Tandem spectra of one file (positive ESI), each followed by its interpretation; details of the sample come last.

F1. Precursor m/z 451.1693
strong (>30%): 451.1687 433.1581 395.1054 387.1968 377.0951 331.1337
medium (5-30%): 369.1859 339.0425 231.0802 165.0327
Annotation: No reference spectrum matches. Tentative formulas, best first: C19H33O8P2+ 0.51. If right, neutral C19H32O8P2, [M+H]+. Assuming C19H33O8P2+: peaks explained: 433.1581 C19H31O7P2+, 395.1054 C15H25O8P2+, 377.0951 C15H23O7P2+, 369.1859 C19H30O5P+, 339.0425 C11H17O8P2+, 231.0802 C10H16O4P+, 165.0327 C5H10O4P+. Mass differences fit H2O to 433.1581, C4H8 to 395.1054. It comes off at 751 s.

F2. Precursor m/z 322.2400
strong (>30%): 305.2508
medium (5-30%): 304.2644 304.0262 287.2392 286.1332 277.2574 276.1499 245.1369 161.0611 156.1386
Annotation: Composition C19H32NO3+; not identified further. This scan alone may not settle the call. It comes off at 739 s.

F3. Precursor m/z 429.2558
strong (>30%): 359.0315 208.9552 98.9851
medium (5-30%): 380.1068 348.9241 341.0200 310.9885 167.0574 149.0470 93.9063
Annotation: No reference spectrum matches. No formula scored well. Small ions: 167.0574 C6H7N4O2+, 149.0470 C6H5N4O+. It comes off at 765 s.

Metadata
Source: Mus musculus
Mass spectrometer: LTQ Orbitrap Velos
Preparation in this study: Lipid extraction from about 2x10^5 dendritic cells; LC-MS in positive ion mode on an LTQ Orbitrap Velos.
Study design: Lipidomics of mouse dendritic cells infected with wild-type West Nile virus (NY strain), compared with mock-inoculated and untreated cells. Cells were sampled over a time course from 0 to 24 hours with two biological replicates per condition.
Method: lipidomics, positive mode, LTQ Orbitrap Velos
Material: dendritic cells
Time: 24 h
Treatment: mock inoculum
Study: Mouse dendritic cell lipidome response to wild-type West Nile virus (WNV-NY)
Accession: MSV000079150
